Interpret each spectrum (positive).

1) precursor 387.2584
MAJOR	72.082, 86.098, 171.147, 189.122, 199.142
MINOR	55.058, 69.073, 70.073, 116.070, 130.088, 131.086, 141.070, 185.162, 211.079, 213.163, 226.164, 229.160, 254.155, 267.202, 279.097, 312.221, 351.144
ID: Fragments with one fitting formula: 141.070 C11H9+, 131.086 C10H11+, 86.098 C5H12N+. Elutes at 5.6 min.

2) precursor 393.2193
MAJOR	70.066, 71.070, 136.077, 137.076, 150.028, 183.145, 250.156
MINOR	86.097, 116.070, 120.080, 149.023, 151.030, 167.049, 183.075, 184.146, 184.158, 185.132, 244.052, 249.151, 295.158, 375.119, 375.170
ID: Fragments with one fitting formula: 116.070 C5H10NO2+, 86.097 C5H12N+, 70.066 C4H8N+. Elutes at 5.7 min.

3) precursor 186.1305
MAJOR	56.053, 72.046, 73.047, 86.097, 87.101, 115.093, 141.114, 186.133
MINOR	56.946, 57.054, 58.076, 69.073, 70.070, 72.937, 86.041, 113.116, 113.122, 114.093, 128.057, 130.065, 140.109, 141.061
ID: Best ion formula, uncertain: C9H17N2O2+. The selected precursor is its M+1 isotope peak. Elutes at 5.7 min.

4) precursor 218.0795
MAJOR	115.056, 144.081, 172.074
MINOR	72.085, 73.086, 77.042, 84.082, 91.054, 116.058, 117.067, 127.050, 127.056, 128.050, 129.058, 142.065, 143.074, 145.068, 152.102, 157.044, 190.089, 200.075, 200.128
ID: Fragments with one fitting formula: 142.065 C10H8N+. Elutes at 5.7 min.

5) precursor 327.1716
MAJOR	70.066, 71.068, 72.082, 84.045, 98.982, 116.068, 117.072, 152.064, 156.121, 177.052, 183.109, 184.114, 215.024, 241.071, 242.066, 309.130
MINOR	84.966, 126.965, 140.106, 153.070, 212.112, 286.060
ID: Fragments with one fitting formula: 84.045 C4H6NO+, 72.082 C4H10N+, 70.066 C4H8N+. Elutes at 5.7 min.

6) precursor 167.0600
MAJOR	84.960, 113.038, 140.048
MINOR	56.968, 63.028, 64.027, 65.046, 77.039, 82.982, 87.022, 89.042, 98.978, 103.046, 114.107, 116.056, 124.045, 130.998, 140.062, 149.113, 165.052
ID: Best ion formula, uncertain: C11H7N2+. Elutes at 5.7 min.

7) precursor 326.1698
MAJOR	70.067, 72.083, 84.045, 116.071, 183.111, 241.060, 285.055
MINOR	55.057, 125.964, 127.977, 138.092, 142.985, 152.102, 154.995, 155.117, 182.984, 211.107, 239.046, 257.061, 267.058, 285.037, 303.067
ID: Best ion formula, uncertain: C15H24N3O5+. A better scan would help confirm this. Elutes at 5.7 min.

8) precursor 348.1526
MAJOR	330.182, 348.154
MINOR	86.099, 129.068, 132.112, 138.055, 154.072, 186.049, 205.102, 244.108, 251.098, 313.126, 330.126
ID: Composition C15H23N3NaO5+; not identified further. Another ion of the same compound would help confirm this. Elutes at 5.7 min.

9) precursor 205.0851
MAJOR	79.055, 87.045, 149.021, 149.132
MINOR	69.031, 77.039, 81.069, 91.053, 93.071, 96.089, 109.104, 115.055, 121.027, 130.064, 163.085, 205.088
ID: Best ion formula, uncertain: C12H13O3+. The call may need more than this one scan. Some main peaks are unassigned, so the spectrum may be mixed. Elutes at 5.7 min.

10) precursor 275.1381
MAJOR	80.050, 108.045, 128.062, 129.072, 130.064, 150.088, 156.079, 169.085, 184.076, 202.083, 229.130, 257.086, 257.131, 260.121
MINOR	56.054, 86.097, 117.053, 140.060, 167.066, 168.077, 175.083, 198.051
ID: Mass differences fit C3H9NO2 to 184.076. Fragments with one fitting formula: 86.097 C5H12N+, 80.050 C5H6N+. Elutes at 5.7 min.

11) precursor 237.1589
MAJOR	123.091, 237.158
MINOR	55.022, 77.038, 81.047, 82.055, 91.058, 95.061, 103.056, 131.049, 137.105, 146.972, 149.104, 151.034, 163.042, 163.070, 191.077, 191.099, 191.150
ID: Ion C13H21N2O2+, likely [M+H]+ of C13H20N2O2; structure open. Elutes at 5.8 min.

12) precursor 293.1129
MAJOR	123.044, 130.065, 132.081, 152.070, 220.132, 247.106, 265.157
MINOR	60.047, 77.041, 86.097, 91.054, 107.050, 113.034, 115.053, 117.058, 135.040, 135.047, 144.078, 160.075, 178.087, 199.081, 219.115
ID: Fragments with one fitting formula: 132.081 C9H10N+, 130.065 C9H8N+, 113.034 C4H5N2O2+, 91.054 C7H7+, 86.097 C5H12N+. Elutes at 5.8 min.

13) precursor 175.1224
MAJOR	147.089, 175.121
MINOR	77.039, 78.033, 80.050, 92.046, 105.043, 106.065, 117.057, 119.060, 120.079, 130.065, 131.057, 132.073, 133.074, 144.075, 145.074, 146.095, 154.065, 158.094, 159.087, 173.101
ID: Mass differences fit C2H7N to 130.065, C4H8 to 119.060. Fragments with one fitting formula: 130.065 C9H8N+, 119.060 C7H7N2+, 106.065 C7H8N+, 80.050 C5H6N+, 77.039 C6H5+. Elutes at 5.8 min.

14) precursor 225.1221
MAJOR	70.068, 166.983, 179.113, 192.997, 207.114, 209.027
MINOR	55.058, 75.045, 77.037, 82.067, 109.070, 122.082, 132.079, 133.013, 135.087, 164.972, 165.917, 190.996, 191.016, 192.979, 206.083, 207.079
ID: Best ion formula, uncertain: C11H17N2O3+. Some main peaks are unassigned, so the spectrum may be mixed. Elutes at 5.8 min.

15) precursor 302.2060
MAJOR	72.082 [C4H10N+], 86.098 [C5H12N+], 143.118 [C7H15N2O+], 171.112 [C8H15N2O2+]
MINOR	55.056, 69.074, 84.043, 118.085 [C5H12NO2+], 128.105, 132.097, 158.092 [C6H12N3O2+], 169.064, 185.125, 187.058, 188.058, 188.075, 189.123 [C8H17N2O3+], 197.126, 211.075, 284.126, 284.159, 286.096
ID: Best ion formula, uncertain: C14H28N3O4+. Elutes at 5.8 min.
Possible structures for C14H27N3O4 [M+H]+ (probability): Ala-Val-Leu, CC(C)CC(NC(=O)C(NC(=O)C(C)N)C(C)C)C(=O)O (15%); Val-Ala-Ile, CCC(C)C(NC(=O)C(C)NC(=O)C(N)C(C)C)C(=O)O (8%); Ile-Ala-Val, CCC(C)C(N)C(=O)NC(C)C(=O)NC(C(=O)O)C(C)C (8%); Ala-Val-Ile, CCC(C)C(NC(=O)C(NC(=O)C(C)N)C(C)C)C(=O)O (6%); something else (63%)

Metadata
Source given for the study: vinegar
Instrument: Agilent 5977B,  TripleTOF5600
Material: commercial vinegar
Project: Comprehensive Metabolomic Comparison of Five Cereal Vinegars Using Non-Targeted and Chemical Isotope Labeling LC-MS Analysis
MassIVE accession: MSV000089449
